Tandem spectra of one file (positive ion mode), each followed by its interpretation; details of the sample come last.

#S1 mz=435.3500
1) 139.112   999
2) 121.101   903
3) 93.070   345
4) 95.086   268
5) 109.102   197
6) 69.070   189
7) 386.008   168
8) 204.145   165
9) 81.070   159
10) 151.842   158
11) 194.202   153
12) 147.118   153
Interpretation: Low-mass fragments fit 139.112 C9H15O+, 121.101 C9H13+, 109.102 C8H13+, 95.086 C7H11+, 93.070 C7H9+, 81.070 C6H9+, 69.070 C5H9+. Tentative formulas, best first: C24H51O4S+ 0.18. Retention time: 5.5 min.

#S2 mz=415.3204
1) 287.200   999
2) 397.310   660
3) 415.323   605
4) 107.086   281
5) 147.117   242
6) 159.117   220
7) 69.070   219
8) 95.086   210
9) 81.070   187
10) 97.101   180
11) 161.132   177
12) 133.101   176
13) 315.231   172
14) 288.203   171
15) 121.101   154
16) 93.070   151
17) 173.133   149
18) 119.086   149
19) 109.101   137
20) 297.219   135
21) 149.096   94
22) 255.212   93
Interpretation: [M+H-2H2O]+ of C27H46O5; probably trihydroxycholestanoic acid, CC(CCCC(C)C1CCC2C3C(O)CC4CC(O)CCC4(C)C3CC(O)C12C)C(=O)O or a near isomer. Retention time: 5.5 min.
Peaks: 415.323 = precursor; 397.310 = C27H41O2+; 315.231 = C21H31O2+; 287.200 = C19H27O2+; 255.212 = C19H27+; 173.133 = C13H17+; 161.132 = C12H17+; 159.117 = C12H15+; 149.096 = C10H13O+; 147.117 = C11H15+; 133.101 = C10H13+; 121.101 = C9H13+; 119.086 = C9H11+; 109.101 = C8H13+; 107.086 = C8H11+; 97.101 = C7H13+; 95.086 = C7H11+; 93.070 = C7H9+; 81.070 = C6H9+; 69.070 = C5H9+
Structure candidates for C27H46O5 [M+H-2H2O]+, most likely first: trihydroxycholestanoic acid, CC(CCCC(C)C1CCC2C3C(O)CC4CC(O)CCC4(C)C3CC(O)C12C)C(=O)O 20%; CC(CCCC(C)C1CC(O)C2C3C(O)CC4CC(O)CCC4(C)C3CCC12C)C(=O)O 6%; CCC1C(O)C2C(CC(O)C3(C)C(C(C)CC(C)C(=O)O)CCC23)C2(C)CCC(O)CC12 4%; something else 70%

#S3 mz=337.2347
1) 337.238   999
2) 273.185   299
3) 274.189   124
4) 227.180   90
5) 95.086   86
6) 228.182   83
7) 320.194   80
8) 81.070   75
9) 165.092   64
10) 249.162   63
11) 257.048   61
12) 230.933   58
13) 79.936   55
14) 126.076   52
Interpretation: Low-mass fragments fit 95.086 C7H11+, 81.070 C6H9+. Retention time: 5.5 min.

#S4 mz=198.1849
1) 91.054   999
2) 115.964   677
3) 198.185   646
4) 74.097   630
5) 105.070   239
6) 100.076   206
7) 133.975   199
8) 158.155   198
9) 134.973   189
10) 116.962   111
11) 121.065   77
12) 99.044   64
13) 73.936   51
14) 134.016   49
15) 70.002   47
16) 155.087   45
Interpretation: Best ion formula, uncertain: C12H24NO+. Retention time: 5.5 min.
Peaks: 198.185 = precursor; 158.155 = C9H20NO+; 105.070 = C8H9+; 100.076 = C5H10NO+; 91.054 = C7H7+; 74.097 = C4H12N+

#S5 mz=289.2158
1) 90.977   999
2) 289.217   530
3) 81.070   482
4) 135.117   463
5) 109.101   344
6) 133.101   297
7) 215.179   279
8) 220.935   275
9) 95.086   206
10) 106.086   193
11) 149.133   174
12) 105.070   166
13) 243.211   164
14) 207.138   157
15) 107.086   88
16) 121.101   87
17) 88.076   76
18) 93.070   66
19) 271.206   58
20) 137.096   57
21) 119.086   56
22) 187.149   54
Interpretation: Composition C19H29O2+; not identified further. Retention time: 5.5 min.
Peaks: 289.217 = precursor; 271.206 = C19H27O+; 243.211 = C18H27+; 215.179 = C16H23+; 207.138 = C13H19O2+; 187.149 = C14H19+; 149.133 = C11H17+; 137.096 = C9H13O+; 135.117 = C10H15+; 133.101 = C10H13+; 121.101 = C9H13+; 119.086 = C9H11+; 109.101 = C8H13+; 107.086 = C8H11+; 105.070 = C8H9+; 95.086 = C7H11+; 93.070 = C7H9+; 81.070 = C6H9+

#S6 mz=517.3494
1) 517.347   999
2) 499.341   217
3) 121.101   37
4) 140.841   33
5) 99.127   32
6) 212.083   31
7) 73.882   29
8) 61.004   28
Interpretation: Likely formula C29H50O6 ([M+Na]+, ion C29H50NaO6+). This scan alone may not settle the call. Retention time: 5.6 min.
Peaks: 517.347 = precursor; 499.341 = C29H48NaO5+; 212.083 = C14H12O2+•; 121.101 = C9H13+
Structure candidates for C29H50O6 [M+Na]+, most likely first: 28-homobrassinolide, CCC(C(C)C)C(O)C(O)C(C)C1CCC2C3COC(=O)C4CC(O)C(O)CC4(C)C3CCC12C 10%; something else 90%

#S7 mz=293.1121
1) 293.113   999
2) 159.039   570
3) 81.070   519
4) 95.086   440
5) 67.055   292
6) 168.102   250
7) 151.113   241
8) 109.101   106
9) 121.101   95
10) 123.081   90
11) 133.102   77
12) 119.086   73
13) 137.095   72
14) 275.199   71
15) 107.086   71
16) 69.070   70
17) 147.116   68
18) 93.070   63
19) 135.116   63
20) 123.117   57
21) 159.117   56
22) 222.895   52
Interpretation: Low-mass fragments fit 133.102 C10H13+, 123.117 C9H15+, 123.081 C8H11O+, 121.101 C9H13+, 119.086 C9H11+, 109.101 C8H13+, 107.086 C8H11+, 95.086 C7H11+, 93.070 C7H9+, 81.070 C6H9+, 69.070 C5H9+, 67.055 C5H7+. Retention time: 5.6 min.

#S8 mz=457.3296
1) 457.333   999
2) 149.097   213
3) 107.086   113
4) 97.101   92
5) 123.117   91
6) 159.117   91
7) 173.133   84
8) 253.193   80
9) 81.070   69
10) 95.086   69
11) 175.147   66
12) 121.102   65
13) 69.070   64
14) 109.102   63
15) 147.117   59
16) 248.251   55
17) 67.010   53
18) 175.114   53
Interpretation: Best ion formula, uncertain: C29H45O4+. Retention time: 5.6 min.
Peaks: 457.333 = precursor; 173.133 = C13H17+; 159.117 = C12H15+; 149.097 = C10H13O+; 147.117 = C11H15+; 123.117 = C9H15+; 121.102 = C9H13+; 109.102 = C8H13+; 107.086 = C8H11+; 97.101 = C7H13+; 95.086 = C7H11+; 81.070 = C6H9+; 69.070 = C5H9+

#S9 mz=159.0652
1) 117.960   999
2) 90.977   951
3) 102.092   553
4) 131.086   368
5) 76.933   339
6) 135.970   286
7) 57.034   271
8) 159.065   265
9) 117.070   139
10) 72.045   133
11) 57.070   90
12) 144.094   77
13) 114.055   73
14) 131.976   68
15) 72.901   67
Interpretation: Best ion formula, uncertain: C7H11O4+. Retention time: 5.6 min.

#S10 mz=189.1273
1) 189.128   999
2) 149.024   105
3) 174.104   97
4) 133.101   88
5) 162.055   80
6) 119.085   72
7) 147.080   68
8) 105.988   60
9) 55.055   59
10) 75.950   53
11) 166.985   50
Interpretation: Best ion formula, uncertain: C13H17O+. Retention time: 5.6 min.
Peaks: 189.128 = precursor; 174.104 = C12H14O+•; 147.080 = C10H11O+; 133.101 = C10H13+; 119.085 = C9H11+; 55.055 = C4H7+
Structure candidates for C13H16O [M+H]+, most likely first: 2,6,7,8-tetramethyl-2H-chromene, Cc1cc2c(c(C)c1C)OC(C)C=C2 17%; 6-methyl-7-propan-2-yl-2H-chromene, Cc1cc2c(cc1C(C)C)OCC=C2 7%; 4-cyclopentylidene-2,6-dimethylcyclohexa-2,5-dien-1-one, CC1=CC(=C2CCCC2)C=C(C)C1=O 4%; something else 72%

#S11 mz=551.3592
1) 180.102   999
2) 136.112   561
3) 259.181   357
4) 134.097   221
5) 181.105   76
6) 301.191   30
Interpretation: Low-mass fragments fit 136.112 C9H14N+, 134.097 C9H12N+. Tentative formulas, best first: C32H47N4O4+ 0.14. Retention time: 5.7 min.

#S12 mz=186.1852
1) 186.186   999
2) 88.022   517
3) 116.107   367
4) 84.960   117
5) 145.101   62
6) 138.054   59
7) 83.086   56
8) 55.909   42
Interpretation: Composition C11H24NO+; not identified further. This scan alone may not settle the call. Retention time: 5.7 min.

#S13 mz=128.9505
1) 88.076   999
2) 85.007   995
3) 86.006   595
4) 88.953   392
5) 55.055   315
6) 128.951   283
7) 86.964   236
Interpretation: Best ion formula, uncertain: C2H3Cl2O2+. Retention time: 5.7 min.

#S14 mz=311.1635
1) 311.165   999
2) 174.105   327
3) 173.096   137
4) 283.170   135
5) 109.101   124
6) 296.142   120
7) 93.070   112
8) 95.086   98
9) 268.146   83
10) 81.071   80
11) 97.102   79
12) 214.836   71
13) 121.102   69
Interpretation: Best ion formula, uncertain: C20H23O3+. Retention time: 5.7 min.
Peaks: 311.165 = precursor; 283.170 = C19H23O2+; 268.146 = C18H20O2+•; 174.105 = C12H14O+•; 173.096 = C12H13O+; 121.102 = C9H13+; 109.101 = C8H13+; 97.102 = C7H13+; 95.086 = C7H11+; 93.070 = C7H9+; 81.071 = C6H9+

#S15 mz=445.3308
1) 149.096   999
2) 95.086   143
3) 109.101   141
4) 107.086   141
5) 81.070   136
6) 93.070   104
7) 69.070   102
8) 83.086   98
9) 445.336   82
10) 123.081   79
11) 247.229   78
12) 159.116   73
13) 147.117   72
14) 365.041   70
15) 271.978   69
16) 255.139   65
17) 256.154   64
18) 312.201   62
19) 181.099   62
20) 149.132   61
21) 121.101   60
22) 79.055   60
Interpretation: Best ion formula, uncertain: C28H45O4+. Retention time: 5.7 min.
Peaks: 445.336 = precursor; 159.116 = C12H15+; 149.132 = C11H17+; 149.096 = C10H13O+; 147.117 = C11H15+; 123.081 = C8H11O+; 121.101 = C9H13+; 109.101 = C8H13+; 107.086 = C8H11+; 95.086 = C7H11+; 93.070 = C7H9+; 83.086 = C6H11+; 81.070 = C6H9+; 79.055 = C6H7+; 69.070 = C5H9+
Structure candidates, most likely first: CC(C)C(C)C=CC(C)C1CCC2C1(C)CCC13OC21C(O)C1OC12CC(O)CCC23C as [M+H]+ 7%; Hippuristanol, CC1CC2(OC3CC4C5CCC6CC(O)CCC6(C)C5C(O)CC4(C)C3C2(C)O)OC1(C)C as [M+H-H2O]+ 4%; something else 89%

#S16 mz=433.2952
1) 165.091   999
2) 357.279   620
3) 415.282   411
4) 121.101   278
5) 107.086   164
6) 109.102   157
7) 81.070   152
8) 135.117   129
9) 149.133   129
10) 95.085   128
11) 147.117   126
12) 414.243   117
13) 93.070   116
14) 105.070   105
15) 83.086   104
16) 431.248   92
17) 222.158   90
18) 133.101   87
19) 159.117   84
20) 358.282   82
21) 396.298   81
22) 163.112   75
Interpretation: Best ion formula, uncertain: C26H41O5+. Retention time: 5.7 min.
Peaks: 357.279 = C24H37O2+; 165.091 = C10H13O2+; 163.112 = C11H15O+; 159.117 = C12H15+; 149.133 = C11H17+; 147.117 = C11H15+; 135.117 = C10H15+; 133.101 = C10H13+; 121.101 = C9H13+; 109.102 = C8H13+; 107.086 = C8H11+; 105.070 = C8H9+; 95.085 = C7H11+; 93.070 = C7H9+; 83.086 = C6H11+; 81.070 = C6H9+

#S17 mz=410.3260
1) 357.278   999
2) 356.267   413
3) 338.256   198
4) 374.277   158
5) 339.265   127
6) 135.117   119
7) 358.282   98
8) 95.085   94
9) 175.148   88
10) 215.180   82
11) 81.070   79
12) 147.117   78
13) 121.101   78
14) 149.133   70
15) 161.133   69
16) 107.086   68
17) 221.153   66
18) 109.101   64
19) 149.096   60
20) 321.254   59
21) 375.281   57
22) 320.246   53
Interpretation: [M+NH4]+ of C24H40O4; probably Deoxycholic acid, CC(CCC(=O)O)C1CCC2C3CCC4CC(O)CCC4(C)C3CC(O)C12C or a near isomer. Likely class: Steroids and steroid derivatives. Retention time: 5.8 min.
Peaks: 357.278 = C24H37O2+; 221.153 = C14H21O2+; 215.180 = C16H23+; 175.148 = C13H19+; 161.133 = C12H17+; 149.133 = C11H17+; 149.096 = C10H13O+; 147.117 = C11H15+; 135.117 = C10H15+; 121.101 = C9H13+; 109.101 = C8H13+; 107.086 = C8H11+; 95.085 = C7H11+; 81.070 = C6H9+
Structure candidates for C24H40O4 [M+NH4]+, most likely first: Deoxycholic acid, CC(CCC(=O)O)C1CCC2C3CCC4CC(O)CCC4(C)C3CC(O)C12C 35%; Hyodeoxycholic acid, CC(CCC(=O)O)C1CCC2C3CC(O)C4CC(O)CCC4(C)C3CCC12C 8%; ChenoDeoxyCholic acid, CC(CCC(=O)O)C1CCC2C3C(O)CC4CC(O)CCC4(C)C3CCC12C 8%; CC(CCC(=O)O)C1CCC2C3CCC4CC(O)CCC4(C)C3C(O)CC12C 4%; 11beta,12beta-Dihydroxy-5beta-cholan-24-oic Acid, CC(CCC(=O)O)C1CCC2C3CCC4CCCCC4(C)C3C(O)C(O)C12C 4%; something else 41%

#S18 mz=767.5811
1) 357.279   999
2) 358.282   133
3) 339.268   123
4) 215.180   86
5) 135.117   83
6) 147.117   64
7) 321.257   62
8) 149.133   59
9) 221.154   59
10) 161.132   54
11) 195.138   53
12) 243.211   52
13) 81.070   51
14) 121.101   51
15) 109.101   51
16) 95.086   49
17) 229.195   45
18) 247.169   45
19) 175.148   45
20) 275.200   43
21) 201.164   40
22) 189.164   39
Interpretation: Tentatively CC(CCC(=O)OC1CCC2(C)C(CCC3C2CC(O)C2(C)C(C(C)CCC(=O)O)CCC32)C1)C1CCC2C3CCC4CC(O)CCC4(C)C3CC(O)C12C or a related isomer (C48H78O7, [M+H]+). Likely class: Steroids and steroid derivatives. Retention time: 5.8 min.
Peaks: 357.279 = C24H37O2+; 339.268 = C24H35O+; 321.257 = C24H33+; 275.200 = C18H27O2+; 247.169 = C16H23O2+; 243.211 = C18H27+; 229.195 = C17H25+; 221.154 = C14H21O2+; 215.180 = C16H23+; 201.164 = C15H21+; 195.138 = C12H19O2+; 175.148 = C13H19+; 161.132 = C12H17+; 149.133 = C11H17+; 147.117 = C11H15+; 135.117 = C10H15+; 121.101 = C9H13+; 109.101 = C8H13+; 95.086 = C7H11+; 81.070 = C6H9+

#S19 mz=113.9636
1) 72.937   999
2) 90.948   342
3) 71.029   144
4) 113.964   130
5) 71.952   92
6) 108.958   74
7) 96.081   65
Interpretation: Reads as iron adduct ion (FeC2H4NO+). Retention time: 5.8 min.

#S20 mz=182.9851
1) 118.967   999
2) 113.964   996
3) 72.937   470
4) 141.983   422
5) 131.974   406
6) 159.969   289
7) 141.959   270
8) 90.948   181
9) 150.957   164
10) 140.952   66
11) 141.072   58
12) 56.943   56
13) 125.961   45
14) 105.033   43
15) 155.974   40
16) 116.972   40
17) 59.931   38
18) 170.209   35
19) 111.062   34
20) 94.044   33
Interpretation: Likely inorganic or metal-containing ion. Retention time: 5.8 min.

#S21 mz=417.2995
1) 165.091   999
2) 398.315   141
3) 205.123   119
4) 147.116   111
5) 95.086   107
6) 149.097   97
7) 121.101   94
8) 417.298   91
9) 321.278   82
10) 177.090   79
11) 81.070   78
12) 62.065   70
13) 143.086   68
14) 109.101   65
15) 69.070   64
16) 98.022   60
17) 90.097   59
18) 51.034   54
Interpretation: Likely formula C26H40O4 ([M+H]+, ion C26H41O4+). Likely class: Prenol lipids. Retention time: 5.8 min.
Peaks: 417.298 = precursor; 321.278 = C21H37O2+; 205.123 = C13H17O2+; 177.090 = C11H13O2+; 165.091 = C10H13O2+; 149.097 = C10H13O+; 147.116 = C11H15+; 143.086 = C11H11+; 121.101 = C9H13+; 109.101 = C8H13+; 95.086 = C7H11+; 81.070 = C6H9+; 69.070 = C5H9+
Structure candidates for C26H40O4 [M+H]+, most likely first: CC(=CCCCCC(C)C(=O)O)CCCC1(C)CCc2c(C)c(O)c(C)c(C)c2O1 5%; CC(C)=CCCC(C)=CCOCCOCC1(C)CCc2c(C)c(O)c(C)c(C)c2O1 5%; something else 90%

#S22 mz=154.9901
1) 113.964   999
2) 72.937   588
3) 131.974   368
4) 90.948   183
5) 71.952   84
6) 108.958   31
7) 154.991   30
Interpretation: Likely inorganic or metal-containing ion. Retention time: 5.9 min.

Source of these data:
Organism or sample type: Rattus norvegicus
Mass spectrometer: Q Exactive
Preparation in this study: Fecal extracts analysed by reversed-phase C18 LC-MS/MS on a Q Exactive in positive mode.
Sample: treatment: prebiotic diet; setting: chronic disruption of rhythms; material: feces
Title: ONR Primary - Rat - fecal
